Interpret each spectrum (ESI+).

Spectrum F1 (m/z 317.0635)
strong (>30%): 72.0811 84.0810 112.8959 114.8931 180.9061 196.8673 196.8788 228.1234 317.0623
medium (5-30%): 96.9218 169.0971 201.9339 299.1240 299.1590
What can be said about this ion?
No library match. No formula scored well. Small ions: 169.0971 C8H13N2O2+, 84.0810 C5H10N+, 72.0811 C4H10N+. Observed at 17 s.

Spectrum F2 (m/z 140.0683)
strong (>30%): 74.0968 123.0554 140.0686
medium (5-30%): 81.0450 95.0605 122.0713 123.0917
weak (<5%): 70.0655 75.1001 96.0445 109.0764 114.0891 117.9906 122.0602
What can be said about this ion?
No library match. No formula scored well. Small ions: 95.0605 C5H7N2+, 81.0450 C4H5N2+. Observed at 15 s.

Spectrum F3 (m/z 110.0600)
strong (>30%): 110.0602 [precursor]
weak (<5%): 55.0548 [C4H7+ (loss of C2HNO)] 65.0390 [C5H5+ (loss of CH3NO)] 67.0421 68.9826 81.0337 [C5H5O+ (loss of CH3N)] 82.0653 [C5H8N+ (loss of CO)] 83.0493 [C5H7O+ (loss of HCN)] 83.0606 86.9928 92.0496 [C6H6N+ (loss of H2O)] 96.0445 [C5H6NO+ (loss of CH2)] 100.0244 105.0034
What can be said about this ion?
Ion formula C6H8NO+; adduct and structure open. Estimated probability 0.99. Observed at 19 s.

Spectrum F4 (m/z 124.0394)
strong (>30%): 96.0445 [C5H6NO+ (loss of CO)] 124.0395 [precursor]
medium (5-30%): 81.0450 95.0605
weak (<5%): 68.0499 78.0340 80.0497 [C5H6N+ (loss of CO2)] 82.0484 97.0285 [C5H5O2+ (loss of HCN)] 97.0478 100.0245 106.0289 107.0605 108.0445
What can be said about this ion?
C6H6NO2+; most likely C6H5NO2 as [M+H]+. No structure assigned. Estimated probability 0.75. Observed at 18 s.
Ranked candidates for C6H5NO2 [M+H]+: 5-iminocyclohex-3-ene-1,2-dione, N=C1C=CC(=O)C(=O)C1: 0.06; 6-iminocyclohex-3-ene-1,2-dione, N=C1CC=CC(=O)C1=O: 0.06; not listed: 0.88

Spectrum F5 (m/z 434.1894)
strong (>30%): 169.0974 [C8H13N2O2+] 434.1894 [precursor]
medium (5-30%): 70.0655 [C4H8N+] 72.0811 [C4H10N+] 112.1123 [C7H14N+] 127.0867 [C6H11N2O+] 201.0694 257.1971 [C12H25N4O2+] 272.1429 [C12H22N3O2S+] 306.1306 [C12H24N3O2S2+] 323.1574 [C12H27N4O2S2+] 416.1790 [C17H30N5O3S2+ (loss of H2O)]
weak (<5%): 112.0394 [C5H6NO2+] 159.0590 [C6H11N2OS+]
What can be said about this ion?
C17H32N5O4S2+; most likely C17H31N5O4S2 as [M+H]+. No structure assigned. Likely class: Carboxylic acids and derivatives. Estimated probability 0.87. Observed at 23 s.

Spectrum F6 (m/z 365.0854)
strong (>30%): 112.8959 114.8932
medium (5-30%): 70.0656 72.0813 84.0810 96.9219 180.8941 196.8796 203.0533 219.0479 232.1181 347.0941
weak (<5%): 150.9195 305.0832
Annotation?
Best ion formula, uncertain: C15H18NaO9+. This scan alone may not settle the call. Observed at 16 s.

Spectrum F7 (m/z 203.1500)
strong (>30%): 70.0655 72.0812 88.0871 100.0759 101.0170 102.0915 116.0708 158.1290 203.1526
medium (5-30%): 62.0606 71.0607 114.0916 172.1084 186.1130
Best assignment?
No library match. No formula scored well. Neutral losses: CH5N to 172.1084, CH3NO to 158.1290. Small ions: 172.1084 C7H14N3O2+, 158.1290 C7H16N3O+, 116.0708 C5H10NO2+, 114.0916 C6H12NO+, 102.0915 C5H12NO+, 100.0759 C5H10NO+, 88.0871 C3H10N3+, 72.0812 C4H10N+, 71.0607 C3H7N2+, 70.0655 C4H8N+, 62.0606 C2H8NO+. Observed at 18 s.

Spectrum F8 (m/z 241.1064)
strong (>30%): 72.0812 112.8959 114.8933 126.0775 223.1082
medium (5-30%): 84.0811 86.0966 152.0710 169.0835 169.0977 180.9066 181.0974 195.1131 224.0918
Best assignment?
Ion formula C8H18KN4O2+; adduct and structure open. Another ion of the same compound would help confirm this. Observed at 16 s.

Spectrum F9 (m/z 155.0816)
strong (>30%): 95.0605 [C5H7N2+ (loss of C2H4O2)] 137.0710 [C7H9N2O+ (loss of H2O)] 155.0814 [precursor]
medium (5-30%): 56.9653 70.0655 [C4H8N+ (loss of C3H3NO2)] 86.0602 [C4H8NO+ (loss of C3H3NO)] 96.0445 [C5H6NO+ (loss of C2H5NO)] 109.0762 [C6H9N2+ (loss of CH2O2)] 112.0758 [C6H10NO+ (loss of HNCO)] 123.0554 [C6H7N2O+ (loss of CH4O)] 136.0758 137.1070 138.0552 [C7H8NO2+ (loss of NH3)] 138.0914
Best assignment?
Ion formula C7H11N2O2+; adduct and structure open. This scan alone may not settle the call. Estimated probability 0.98. Observed at 20 s.

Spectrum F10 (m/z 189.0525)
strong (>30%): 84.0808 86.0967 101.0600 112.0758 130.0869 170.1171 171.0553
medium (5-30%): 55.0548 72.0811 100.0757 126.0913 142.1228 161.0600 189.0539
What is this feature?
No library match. No formula scored well. Small ions: 112.0758 C6H10NO+, 101.0600 C5H9O2+, 100.0757 C5H10NO+, 84.0808 C5H10N+, 72.0811 C4H10N+, 55.0548 C4H7+. Observed at 24 s.

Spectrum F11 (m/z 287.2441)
strong (>30%): 100.0758 [C5H10NO+ from *CCCNC(C)=O] 171.1495 [C9H19N2O+ from *CCCCNCCCNC(C)=O]
medium (5-30%): 72.0811 [C4H10N+] 96.9220 112.8958 287.2439 [precursor]
weak (<5%): 72.0448 84.0810 101.0793 112.1122 172.1531 269.1142 269.2330 270.0968
What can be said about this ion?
Likely N1,N12-Diacetylspermine, CC(=O)NCCCNCCCCNCCCNC(C)=O (C14H30N4O2, [M+H]+). Likely class: Carboximidic acids and derivatives. Estimated probability 0.73. Observed at 18 s.
Ranked candidates for C14H30N4O2 [M+H]+: N1,N12-Diacetylspermine, CC(=O)NCCCNCCCCNCCCNC(C)=O: 0.73; not listed: 0.27

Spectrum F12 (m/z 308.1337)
strong (>30%): 111.0442 [C6H7O2+] 196.0970 [C10H14NO3+] 272.1129 [C12H18NO6+ (loss of 2 H2O)] 290.1234 [C12H20NO7+ (loss of H2O)] 308.1335 [precursor]
medium (5-30%): 84.0810 [C5H10N+] 96.0444 [C5H6NO+] 100.0758 [C5H10NO+] 101.0599 [C5H9O2+] 112.0758 [C6H10NO+] 142.0865 [C7H12NO2+] 150.0915 [C9H12NO+] 178.0864 [C10H12NO2+] 254.1026 [C12H16NO5+ (loss of 3 H2O)]
Which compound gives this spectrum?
Best ion formula, uncertain: C12H22NO8+. This scan alone may not settle the call. Estimated probability 0.72. Observed at 21 s.

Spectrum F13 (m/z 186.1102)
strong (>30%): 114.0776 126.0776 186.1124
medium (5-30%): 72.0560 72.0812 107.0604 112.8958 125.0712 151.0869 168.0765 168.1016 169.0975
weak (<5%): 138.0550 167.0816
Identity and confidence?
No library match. No formula scored well. Small ions: 125.0712 C6H9N2O+, 72.0812 C4H10N+. Observed at 18 s.

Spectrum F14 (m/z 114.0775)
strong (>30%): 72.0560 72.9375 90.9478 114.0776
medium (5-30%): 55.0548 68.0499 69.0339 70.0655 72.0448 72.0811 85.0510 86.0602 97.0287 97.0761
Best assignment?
C3H8N5+; most likely C3H7N5 as [M+H]+. No structure assigned. Observed at 20 s.

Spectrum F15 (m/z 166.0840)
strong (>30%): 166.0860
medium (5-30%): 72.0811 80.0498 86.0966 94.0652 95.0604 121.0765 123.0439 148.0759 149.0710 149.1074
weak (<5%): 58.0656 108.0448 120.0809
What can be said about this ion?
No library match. No formula scored well. Small ions: 121.0765 C7H9N2+, 108.0448 C6H6NO+, 95.0604 C5H7N2+, 94.0652 C6H8N+, 86.0966 C5H12N+, 72.0811 C4H10N+, 58.0656 C3H8N+. Observed at 16 s.

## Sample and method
Source: Homo sapiens
Acquired on: Q Exactive
This injection: time: 10:00 h; extract: 80% methanol; material: saliva
Study: SEED - Saliva Dataset
